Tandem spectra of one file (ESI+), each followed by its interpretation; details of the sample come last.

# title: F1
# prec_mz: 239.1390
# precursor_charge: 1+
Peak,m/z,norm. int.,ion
1,51.0247,12,
2,58.0657,17,C3H8N+
3,60.0813,77,C3H10N+
4,72.0775,14,
5,75.0138,15,
6,81.0701,19,C6H9+
7,89.0598,34,
8,100.1124,24,C6H14N+
9,109.0651,44,C7H9O+
10,121.9794,15,
11,135.0445,32,C8H7O2+
12,137.0600,34,C8H9O2+
13,139.1548,15,
14,181.0497,100,
15,234.9614,25,
Interpretation: Tentative composition C12H19N2O3+. This ion alone may not settle the call. Confidence 0.83. Observed at 3.4 min.

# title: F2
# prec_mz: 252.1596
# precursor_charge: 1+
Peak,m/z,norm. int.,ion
1,57.0340,2,C3H5O+
2,57.0532,2,
3,59.0497,27,C3H7O+
4,63.9923,2,
5,87.8874,2,
6,91.8897,4,
7,91.8923,5,
8,164.8035,3,
9,182.8027,3,
10,199.2565,3,
11,206.1543,35,C13H20NO+ (CH2O2 lost)
12,234.1489,41,C14H20NO2+ (H2O lost)
13,235.1527,5,
14,252.1596,100,C14H22NO3+ (precursor)
Interpretation: Ion C14H22NO3+, likely [M+H]+ of C14H21NO3; structure open. Confidence 0.88. Observed at 3.7 min.
Ranked candidates for C14H21NO3 [M+H]+: CC(C)CC(NCCc1ccc(O)cc1)C(=O)O 0.10; 8-(5-hydroxy-6-methyl-2-pyridinyl)octanoic acid, Cc1nc(CCCCCCCC(=O)O)ccc1O 0.06; 2-[(2-hydroxy-2-phenylethyl)amino]-4-methylpentanoic acid, CC(C)CC(NCC(O)c1ccccc1)C(=O)O 0.05; none of these 0.79

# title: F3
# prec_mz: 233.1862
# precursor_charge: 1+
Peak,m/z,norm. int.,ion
1,56.0500,19,C3H6N+
2,86.0602,4,
3,88.0393,4,
4,97.0650,3,
5,102.0551,100,C4H8NO2+
6,114.0552,4,
7,125.0963,6,C8H13O+
8,132.0660,28,C5H10NO3+
9,135.0808,5,
10,142.1230,3,
11,143.0817,4,
12,153.0912,6,
13,160.0606,43,
14,170.1178,83,C9H16NO2+ (C2H9NO lost)
15,171.1209,11,
16,188.1287,10,C9H18NO3+ (C2H7N lost)
17,189.0874,22,
18,217.0820,17,
Interpretation: Tentative composition C11H25N2O3+. Confidence 0.63. Observed at 3.5 min.

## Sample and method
Organism or sample type: Rattus norvegicus
Mass spectrometer: Q Exactive
Sex: female
Data set: Nicotine Feeding Response Metabolomics
Accession: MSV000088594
